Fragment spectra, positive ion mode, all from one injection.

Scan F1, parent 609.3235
mass=59.049, height=219 <C3H7O+>
mass=67.054, height=330 <C5H7+>
mass=81.070, height=164 <C6H9+>
mass=83.086, height=179 <C6H11+>
mass=87.044, height=174 <C4H7O2+>
mass=89.060, height=593 <C4H9O2+>
mass=97.101, height=533 <C7H13+>
mass=107.086, height=195 <C8H11+>
mass=109.101, height=376 <C8H13+>
mass=125.096, height=849 <C8H13O+>
mass=133.086, height=350 <C6H13O3+>
mass=171.102, height=145 <C9H15O3+>
mass=189.112, height=640 <C9H17O4+>
mass=195.099, height=923 <C9H16NaO3+>
mass=211.094, height=1182 <C9H16NaO4+>
mass=227.127, height=1061 <C12H19O4+>
mass=249.109, height=149 <C12H18NaO4+>
mass=421.218, height=1988 <C21H34NaO7+>
mass=422.222, height=239
mass=437.214, height=1057 <C21H34NaO8+>
mass=438.216, height=142
mass=609.323, height=9999 <precursor>
-> Tentative composition C30H50NaO11+. Retention 6.2 min.

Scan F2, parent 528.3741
mass=57.070, height=2403 <C4H9+>
mass=59.049, height=1749 <C3H7O+>
mass=71.086, height=5043 <C5H11+>
mass=73.065, height=777 <C4H9O+>
mass=85.101, height=2561 <C6H13+>
mass=87.044, height=2156 <C4H7O2+>
mass=89.060, height=7499 <C4H9O2+>
mass=103.039, height=9999 <C4H7O3+>
mass=103.075, height=1561 <C5H11O2+>
mass=117.091, height=691 <C6H13O2+>
mass=131.070, height=810 <C6H11O3+>
mass=133.086, height=3537 <C6H13O3+>
mass=147.065, height=1216 <C6H11O4+>
mass=147.102, height=648 <C7H15O3+>
mass=171.174, height=545 <C11H23O+>
mass=177.112, height=1240 <C8H17O4+>
mass=191.091, height=815 <C8H15O5+>
mass=215.200, height=1280 <C13H27O2+>
mass=235.118, height=797 <C10H19O6+>
mass=259.227, height=706 <C15H31O3+>
mass=511.344, height=821
mass=528.379, height=573 <precursor>
-> [M+NH4]+ of C25H50O10; best candidate, uncertain: CCCCCCCCCOCCOCCOCCOCCOCCOCCOCCOCC(=O)O. Likely class: Carboxylic acids and derivatives. (p = 0.69). Retention 6.2 min.
Structure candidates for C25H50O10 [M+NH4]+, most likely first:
CCCCCCCCCOCCOCCOCCOCCOCCOCCOCCOCC(=O)O (0.69)
other (0.31)

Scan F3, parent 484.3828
mass=57.070, height=2966 <C4H9+>
mass=59.049, height=2097 <C3H7O+>
mass=69.070, height=481 <C5H9+>
mass=71.086, height=3925 <C5H11+>
mass=73.028, height=1450 <C3H5O2+>
mass=73.065, height=626 <C4H9O+>
mass=81.070, height=530 <C6H9+>
mass=83.085, height=980 <C6H11+>
mass=85.101, height=2944 <C6H13+>
mass=87.044, height=978 <C4H7O2+>
mass=89.060, height=9999 <C4H9O2+>
mass=95.085, height=489 <C7H11+>
mass=103.039, height=720 <C4H7O3+>
mass=117.091, height=943 <C6H13O2+>
mass=130.086, height=485
mass=133.086, height=6459 <C6H13O3+>
mass=177.112, height=2010 <C8H17O4+>
mass=185.153, height=850 <C11H21O2+>
mass=229.216, height=512 <C14H29O2+>
mass=273.242, height=594
mass=327.201, height=1207 <C14H31O8+>
mass=467.361, height=2076
-> [M+NH4]+ of C24H50O8; a weak lead is CCCCCCCCCCOCCOCCOCCOCCOCCOCCOCCO or something close to it. Likely class: Organooxygen compounds. (p = 0.65). Retention 6.3 min.
Structure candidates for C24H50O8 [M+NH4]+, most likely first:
CCCCCCCCCCOCCOCCOCCOCCOCCOCCOCCO (0.65)
other (0.35)

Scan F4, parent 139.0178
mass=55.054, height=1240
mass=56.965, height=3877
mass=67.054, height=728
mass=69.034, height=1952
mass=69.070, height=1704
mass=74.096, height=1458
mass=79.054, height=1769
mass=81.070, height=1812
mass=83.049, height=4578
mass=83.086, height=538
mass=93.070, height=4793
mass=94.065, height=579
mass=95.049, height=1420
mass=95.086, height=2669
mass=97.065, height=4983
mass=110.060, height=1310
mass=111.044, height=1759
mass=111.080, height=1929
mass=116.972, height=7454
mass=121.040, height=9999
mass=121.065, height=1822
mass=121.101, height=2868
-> Small ions: 55.054 C4H7+. No confident formula. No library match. Retention 6.3 min.

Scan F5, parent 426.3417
mass=57.070, height=1681 <C4H9+>
mass=69.070, height=260
mass=71.086, height=3444 <C5H11+>
mass=73.065, height=560 <C4H9O+>
mass=85.101, height=1904 <C6H13+>
mass=87.044, height=240
mass=89.060, height=9999 <C4H9O2+>
mass=90.063, height=316
mass=117.091, height=291
mass=127.148, height=442 <C9H19+>
mass=133.086, height=5082 <C6H13O3+>
mass=134.089, height=230
mass=171.174, height=477 <C11H23O+>
mass=177.112, height=1675 <C8H17O4+>
mass=195.122, height=225
mass=215.200, height=1048 <C13H27O2+>
mass=221.138, height=229
mass=239.149, height=285
mass=259.227, height=403
mass=283.175, height=1371 <C12H27O7+>
mass=409.316, height=2954 <C21H45O7+>
mass=410.319, height=453
-> [M+NH4]+ of C21H44O7; a weak lead is CCCCCCCCCOCCOCCOCCOCCOCCOCCO or something close to it. Likely class: Organooxygen compounds. (p = 0.51). Retention 6.1 min.
Structure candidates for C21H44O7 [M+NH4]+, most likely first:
CCCCCCCCCOCCOCCOCCOCCOCCOCCO (0.37)
CC(C)CCCCCCOCCOCCOCCOCCOCCOCCO (in silico) (0.04)
other (0.59)

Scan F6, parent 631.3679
mass=57.070, height=1610 <C4H9+>
mass=71.086, height=2885 <C5H11+>
mass=85.101, height=1354 <C6H13+>
mass=89.060, height=9999 <C4H9O2+>
mass=97.101, height=3232 <C7H13+>
mass=125.096, height=5170 <C8H13O+>
mass=133.086, height=4851 <C6H13O3+>
mass=135.117, height=2037 <C10H15+>
mass=153.091, height=1728 <C9H13O2+>
mass=153.127, height=1699 <C10H17O+>
mass=189.112, height=5082 <C9H17O4+>
mass=199.169, height=9706 <C12H23O2+>
mass=200.173, height=1806
mass=217.143, height=2756 <C11H21O4+>
mass=227.128, height=8080 <C12H19O4+>
mass=255.159, height=4401 <C14H23O4+>
mass=397.221, height=2195 <C21H33O7+>
mass=415.232, height=3213 <C21H35O8+>
mass=425.253, height=4174 <C23H37O7+>
mass=443.263, height=4126 <C23H39O8+>
mass=595.346, height=2043 <C32H51O10+>
mass=613.355, height=1715
-> Tentative composition C32H55O12+. Retention 6.2 min.

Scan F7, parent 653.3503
mass=59.049, height=707 <C3H7O+>
mass=81.070, height=195 <C6H9+>
mass=83.085, height=182 <C6H11+>
mass=87.044, height=342 <C4H7O2+>
mass=89.060, height=1200 <C4H9O2+>
mass=97.101, height=385 <C7H13+>
mass=103.075, height=223 <C5H11O2+>
mass=107.085, height=272 <C8H11+>
mass=125.096, height=666 <C8H13O+>
mass=133.086, height=725 <C6H13O3+>
mass=135.117, height=280 <C10H15+>
mass=177.112, height=227 <C8H17O4+>
mass=189.112, height=476 <C9H17O4+>
mass=211.094, height=1816 <C9H16NaO4+>
mass=227.127, height=826 <C12H19O4+>
mass=239.125, height=622 <C11H20NaO4+>
mass=255.159, height=354 <C14H23O4+>
mass=437.214, height=1121 <C21H34NaO8+>
mass=438.218, height=168
mass=465.245, height=1803 <C23H38NaO8+>
mass=466.249, height=258
mass=653.349, height=9999 <precursor>
-> Ion C32H54NaO12+, likely [M+Na]+ of C32H54O12; structure open. (p = 0.75). Retention 6.2 min.

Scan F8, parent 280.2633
mass=57.070, height=4094 <C4H9+>
mass=67.054, height=5048 <C5H7+>
mass=69.070, height=4919 <C5H9+>
mass=71.086, height=3674 <C5H11+>
mass=81.070, height=8832 <C6H9+>
mass=83.085, height=5141 <C6H11+>
mass=93.070, height=2761 <C7H9+>
mass=95.085, height=9999 <C7H11+>
mass=97.101, height=3496 <C7H13+>
mass=107.085, height=3174 <C8H11+>
mass=109.101, height=7489 <C8H13+>
mass=121.101, height=3816 <C9H13+>
mass=123.117, height=3835 <C9H15+>
mass=133.065, height=5390
mass=133.101, height=3112 <C10H13+>
mass=135.117, height=2673 <C10H15+>
mass=147.117, height=2600 <C11H15+>
mass=149.023, height=6557
mass=150.027, height=6806
mass=245.226, height=5605 <C18H29+>
mass=263.237, height=5224 <C18H31O+>
mass=280.263, height=5483 <precursor>
-> Ion formula C18H34NO+; adduct and structure open. Likely class: Fatty Acyls. (p = 1.00). Retention 6.3 min.

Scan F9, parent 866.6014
mass=69.070, height=238
mass=71.086, height=3733 <C5H11+>
mass=73.065, height=846 <C4H9O+>
mass=85.101, height=1227 <C6H13+>
mass=87.044, height=1864 <C4H7O2+>
mass=89.060, height=9999 <C4H9O2+>
mass=90.063, height=203
mass=103.075, height=289
mass=107.070, height=218
mass=117.091, height=989 <C6H13O2+>
mass=127.148, height=193
mass=130.086, height=394
mass=131.070, height=477 <C6H11O3+>
mass=133.086, height=5659 <C6H13O3+>
mass=161.117, height=285
mass=171.174, height=379
mass=175.096, height=386
mass=177.112, height=2032 <C8H17O4+>
mass=215.200, height=662 <C13H27O2+>
mass=221.138, height=403 <C10H21O5+>
mass=259.226, height=337
mass=866.602, height=524 <precursor>
-> [M+NH4]+ of C41H84O17; a weak lead is CCCCCCCCCOCCOCCOCCOCCOCCOCCOCCOCCOCCOCCOCCOCCOCCOCCOCCOCCO or something close to it. (p = 0.51). Retention 6.1 min.
Structure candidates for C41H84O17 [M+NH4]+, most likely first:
CCCCCCCCCOCCOCCOCCOCCOCCOCCOCCOCCOCCOCCOCCOCCOCCOCCOCCOCCO (0.41)
other (0.59)

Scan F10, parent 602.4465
mass=57.070, height=1606 <C4H9+>
mass=69.070, height=273
mass=71.086, height=3625 <C5H11+>
mass=73.065, height=744 <C4H9O+>
mass=85.101, height=1863 <C6H13+>
mass=87.044, height=746 <C4H7O2+>
mass=89.060, height=9999 <C4H9O2+>
mass=90.063, height=189
mass=117.091, height=712 <C6H13O2+>
mass=127.148, height=353
mass=130.086, height=196
mass=131.070, height=278
mass=133.086, height=5561 <C6H13O3+>
mass=161.117, height=180
mass=171.174, height=515 <C11H23O+>
mass=177.112, height=2036 <C8H17O4+>
mass=215.200, height=1019 <C13H27O2+>
mass=221.138, height=488 <C10H21O5+>
mass=259.227, height=587 <C15H31O3+>
mass=459.279, height=298
mass=585.420, height=887 <C29H61O11+>
mass=602.447, height=529 <precursor>
-> [M+NH4]+ of C29H60O11; best candidate, uncertain: CCCCCCCCCOCCOCCOCCOCCOCCOCCOCCOCCOCCOCCO. (p = 0.60). Retention 6.2 min.
Structure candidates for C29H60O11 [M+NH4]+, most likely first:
CCCCCCCCCOCCOCCOCCOCCOCCOCCOCCOCCOCCOCCO (0.60)
other (0.40)

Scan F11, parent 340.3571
mass=57.070, height=299 <C4H9+>
mass=67.054, height=180
mass=69.070, height=139
mass=71.049, height=135
mass=71.086, height=1221 <C5H11+>
mass=81.070, height=501 <C6H9+>
mass=83.086, height=180
mass=85.065, height=231
mass=89.060, height=163
mass=93.070, height=210
mass=95.085, height=639 <C7H11+>
mass=97.101, height=132
mass=99.080, height=1612 <C6H11O+>
mass=101.060, height=145
mass=107.085, height=136
mass=109.101, height=203
mass=121.101, height=144
mass=127.112, height=126
mass=155.143, height=6757 <C10H19O+>
mass=156.146, height=410
mass=186.221, height=482 <C12H28N+>
mass=340.357, height=9999 <precursor>
-> Tentative composition C22H46NO+. (p = 0.82). Retention 6.3 min.
Structure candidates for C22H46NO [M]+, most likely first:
CCCCCCCCCC[N+](C)(C)CCCCC(=O)CCCCC (in silico) (0.15)
other (0.85)

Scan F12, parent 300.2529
mass=57.070, height=306
mass=58.065, height=1313 <C3H8N+>
mass=62.060, height=185
mass=71.086, height=227
mass=81.070, height=136
mass=83.085, height=109
mass=85.101, height=156
mass=95.085, height=219
mass=100.076, height=9999 <C5H10NO+>
mass=101.060, height=354
mass=101.079, height=257
mass=109.101, height=123
mass=118.086, height=788 <C5H12NO2+>
mass=240.268, height=143
mass=258.279, height=4865
mass=259.282, height=1445
mass=300.253, height=295 <precursor>
-> [M+H]+ of C17H33NO3; a weak lead is Val-C12:0, CCCCCCCCCCCC(=O)NC(C(=O)O)C(C)C or something close to it. (p = 0.54). Retention 6.2 min.

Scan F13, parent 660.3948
mass=57.070, height=1802 <C4H9+>
mass=59.049, height=3261 <C3H7O+>
mass=71.086, height=2551 <C5H11+>
mass=73.028, height=1639 <C3H5O2+>
mass=85.101, height=1824 <C6H13+>
mass=87.044, height=2037 <C4H7O2+>
mass=89.060, height=8261 <C4H9O2+>
mass=97.101, height=2646 <C7H13+>
mass=101.060, height=3239 <C5H9O2+>
mass=125.096, height=3759 <C8H13O+>
mass=133.086, height=5141 <C6H13O3+>
mass=147.117, height=1860 <C11H15+>
mass=177.112, height=1698 <C8H17O4+>
mass=189.112, height=4282 <C9H17O4+>
mass=227.127, height=9999 <C12H19O4+>
mass=245.138, height=1521 <C12H21O5+>
mass=267.159, height=2734 <C15H23O4+>
mass=397.221, height=2129 <C21H33O7+>
mass=415.232, height=3364 <C21H35O8+>
mass=437.253, height=2890 <C24H37O7+>
mass=455.263, height=3921 <C24H39O8+>
mass=625.356, height=1611 <C33H53O11+>
-> Tentative composition C33H58NO12+. Another ion of the same compound would help confirm this. (p = 0.81). Retention 6.3 min.

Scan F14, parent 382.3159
mass=57.070, height=2004 <C4H9+>
mass=67.054, height=511 <C5H7+>
mass=69.070, height=609 <C5H9+>
mass=71.086, height=4047 <C5H11+>
mass=73.065, height=513 <C4H9O+>
mass=81.070, height=401 <C6H9+>
mass=85.101, height=2108 <C6H13+>
mass=89.060, height=9999 <C4H9O2+>
mass=95.086, height=422 <C7H11+>
mass=109.101, height=631 <C8H13+>
mass=130.086, height=512
mass=133.086, height=5175 <C6H13O3+>
mass=148.076, height=378
mass=151.096, height=382
mass=171.174, height=397
mass=177.112, height=1244 <C8H17O4+>
mass=215.200, height=752
mass=231.138, height=466
mass=239.149, height=2206 <C10H23O6+>
mass=320.295, height=674
mass=365.289, height=4450 <C19H41O6+>
mass=366.293, height=561
-> [M+NH4]+ of C19H40O6; a weak lead is 3,6,9,12,15-Pentaoxatetracosan-1-ol, CCCCCCCCCOCCOCCOCCOCCOCCO or something close to it. Likely class: Organooxygen compounds. (p = 0.51). Retention 6.3 min.
Structure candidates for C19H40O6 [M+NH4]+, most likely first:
3,6,9,12,15-Pentaoxatetracosan-1-ol, CCCCCCCCCOCCOCCOCCOCCOCCO (0.31)
CC(C)CCCCCCOCCOCCOCCOCCOCCO (0.06)
CCC(C)CCCCCOCCOCCOCCOCCOCCO (0.05)
other (0.58)

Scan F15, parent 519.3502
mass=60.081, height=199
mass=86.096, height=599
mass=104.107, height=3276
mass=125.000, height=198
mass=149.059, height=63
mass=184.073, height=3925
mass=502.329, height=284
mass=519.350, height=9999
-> Small ions: 104.107 C5H14NO+, 86.096 C5H12N+, 60.081 C3H10N+. No confident formula. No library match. Retention 6.2 min.

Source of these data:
Source given for the study: built environment
Instrument: Q Exactive
This injection: material: metal surface swab; extract: 50% ethanol; setting: office building; method: C18 positive ESI Q Exactive Plus; surface location: microwave handle
Project: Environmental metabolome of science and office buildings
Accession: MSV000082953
